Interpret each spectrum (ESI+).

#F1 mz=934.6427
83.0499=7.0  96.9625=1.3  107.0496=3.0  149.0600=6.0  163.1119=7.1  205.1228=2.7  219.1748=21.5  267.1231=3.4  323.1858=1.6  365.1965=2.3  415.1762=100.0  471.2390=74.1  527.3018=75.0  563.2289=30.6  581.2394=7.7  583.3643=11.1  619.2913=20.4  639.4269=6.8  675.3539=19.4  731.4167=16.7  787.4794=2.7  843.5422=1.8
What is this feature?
Tentatively CC(C)(C)c1cc(CCC(=O)OCC(CO)(COC(=O)CCc2cc(C(C)(C)C)c(O)c(C(C)(C)C)c2)COC(=O)CCc2cc(C(C)(C)C)c(O)c(C(C)(C)C)c2)cc(C(C)(C)C)c1O (C56H84O10, [M+NH4]+). Observed at 366 s. CE 27.5.
Structure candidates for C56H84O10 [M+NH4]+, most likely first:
- CC(C)(C)c1cc(CCC(=O)OCC(CO)(COC(=O)CCc2cc(C(C)(C)C)c(O)c(C(C)(C)C)c2)COC(=O)CCc2cc(C(C)(C)C)c(O)c(C(C)(C)C)c2)cc(C(C)(C)C)c1O: 0.70
- none of these: 0.30
Fragment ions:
- 83.0499 C5H7O+
- 149.0600 C9H9O2+
- 163.1119 C11H15O+
- 219.1748 C15H23O+
- 415.1762 C23H27O7+
- 471.2390 C27H35O7+
- 527.3018 C31H43O7+
- 581.2394 C32H37O10+
- 583.3643 C35H51O7+
- 639.4269 C39H59O7+

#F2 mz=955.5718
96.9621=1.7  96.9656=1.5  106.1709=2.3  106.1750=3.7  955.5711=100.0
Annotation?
Tentative composition C56H84KO10+. Another ion of the same compound would help confirm this. Observed at 366 s. CE 27.5.

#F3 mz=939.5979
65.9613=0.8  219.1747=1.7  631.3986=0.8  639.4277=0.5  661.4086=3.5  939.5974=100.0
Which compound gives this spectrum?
Tentatively CC(C)(C)c1cc(CCC(=O)OCC(CO)(COC(=O)CCc2cc(C(C)(C)C)c(O)c(C(C)(C)C)c2)COC(=O)CCc2cc(C(C)(C)C)c(O)c(C(C)(C)C)c2)cc(C(C)(C)C)c1O (C56H84O10, [M+Na]+). This scan alone may not settle the call. Observed at 366 s. CE 27.5.
Structure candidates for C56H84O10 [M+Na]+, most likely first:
- CC(C)(C)c1cc(CCC(=O)OCC(CO)(COC(=O)CCc2cc(C(C)(C)C)c(O)c(C(C)(C)C)c2)COC(=O)CCc2cc(C(C)(C)C)c(O)c(C(C)(C)C)c2)cc(C(C)(C)C)c1O: 0.56
- none of these: 0.44
Fragment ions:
- 219.1747 C15H23O+
- 631.3986 C38H56NaO6+
- 661.4086 C39H58NaO7+
- 939.5974 precursor

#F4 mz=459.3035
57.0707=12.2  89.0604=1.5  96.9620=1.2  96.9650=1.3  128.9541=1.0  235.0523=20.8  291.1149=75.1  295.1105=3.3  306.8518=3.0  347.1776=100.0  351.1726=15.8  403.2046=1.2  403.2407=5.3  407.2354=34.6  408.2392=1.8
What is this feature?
Tentatively bis(2,4-ditert-butylphenyl) hydrogen phosphite, CC(C)(C)c1ccc(OP(O)Oc2ccc(C(C)(C)C)cc2C(C)(C)C)c(C(C)(C)C)c1 (C28H43O3P, [M+H]+). Likely class: Benzene and substituted derivatives. Observed at 366 s. CE 27.5.
Structure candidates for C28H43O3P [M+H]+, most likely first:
- bis(2,4-ditert-butylphenyl) hydrogen phosphite, CC(C)(C)c1ccc(OP(O)Oc2ccc(C(C)(C)C)cc2C(C)(C)C)c(C(C)(C)C)c1: 0.60
- none of these: 0.40
Fragment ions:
- 57.0707 C4H9+
- 235.0523 C12H12O3P+
- 291.1149 C16H20O3P+ (loss of C12H24)
- 347.1776 C20H28O3P+ (loss of C8H16)
- 403.2407 C24H36O3P+ (loss of C4H8)

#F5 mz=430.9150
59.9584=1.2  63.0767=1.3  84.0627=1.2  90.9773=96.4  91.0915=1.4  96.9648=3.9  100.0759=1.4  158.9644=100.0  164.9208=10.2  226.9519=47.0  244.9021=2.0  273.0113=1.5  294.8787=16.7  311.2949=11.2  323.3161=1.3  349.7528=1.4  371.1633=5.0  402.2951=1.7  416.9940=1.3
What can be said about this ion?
Likely salt cluster ion: C6H6O12Na7+. Observed at 367 s. CE 27.5.

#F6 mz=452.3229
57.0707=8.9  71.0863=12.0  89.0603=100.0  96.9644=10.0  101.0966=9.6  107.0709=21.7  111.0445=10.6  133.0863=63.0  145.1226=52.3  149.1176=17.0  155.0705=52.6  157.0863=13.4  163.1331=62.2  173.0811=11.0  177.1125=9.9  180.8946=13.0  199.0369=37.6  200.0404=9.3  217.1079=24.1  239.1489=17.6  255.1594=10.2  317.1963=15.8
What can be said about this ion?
Likely Bis[2-(2-butoxyethoxy)ethyl] hexandioate, CCCCOCCOCCOC(=O)CCCCC(=O)OCCOCCOCCCC (C22H42O8, [M+NH4]+). Observed at 370 s. CE 27.5.
Structure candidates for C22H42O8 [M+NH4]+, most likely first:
- Bis[2-(2-butoxyethoxy)ethyl] hexandioate, CCCCOCCOCCOC(=O)CCCCC(=O)OCCOCCOCCCC: 0.70
- none of these: 0.30
Fragment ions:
- 57.0707 C4H9+
- 71.0863 C5H11+
- 89.0603 C4H9O2+
- 101.0966 C6H13O+
- 107.0709 C4H11O3+
- 111.0445 C6H7O2+
- 133.0863 C6H13O3+
- 145.1226 C8H17O2+
- 149.1176 C7H17O3+
- 155.0705 C8H11O3+
- 157.0863 C8H13O3+
- 163.1331 C8H19O3+
- 173.0811 C8H13O4+
- 177.1125 C8H17O4+
- 217.1079 C10H17O5+
- 239.1489 C10H23O6+

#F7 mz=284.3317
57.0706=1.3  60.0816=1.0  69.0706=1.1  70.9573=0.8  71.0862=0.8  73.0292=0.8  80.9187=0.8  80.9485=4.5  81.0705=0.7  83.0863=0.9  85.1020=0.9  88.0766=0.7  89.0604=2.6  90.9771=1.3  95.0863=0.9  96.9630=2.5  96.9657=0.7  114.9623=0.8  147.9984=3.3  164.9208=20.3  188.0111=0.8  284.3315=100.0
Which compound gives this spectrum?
Tentative composition C19H42N+. The call may need more than this one scan. The spectrum may be mixed. Observed at 370 s. CE 27.5.

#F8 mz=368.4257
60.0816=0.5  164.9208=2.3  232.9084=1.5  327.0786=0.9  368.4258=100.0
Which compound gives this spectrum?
Tentative composition C25H54N+. Observed at 371 s. CE 27.5.

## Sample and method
Species: Homo sapiens
Instrument: Thermo Q Exactive Orbitrap
Preparation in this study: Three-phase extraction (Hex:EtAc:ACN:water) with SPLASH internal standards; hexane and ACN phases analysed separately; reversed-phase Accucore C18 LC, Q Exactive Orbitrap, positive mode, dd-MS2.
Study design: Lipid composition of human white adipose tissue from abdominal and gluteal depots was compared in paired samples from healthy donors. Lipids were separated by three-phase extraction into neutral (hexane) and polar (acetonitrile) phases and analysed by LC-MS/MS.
Clinical group: healthy
Material: adipose tissue
Extract: acetonitrile phase (polar lipids)
Run details: sample source: Gluteal WAT
Dataset: Lipidomic analysis of human abdominal and gluteal white adipose tissue depots
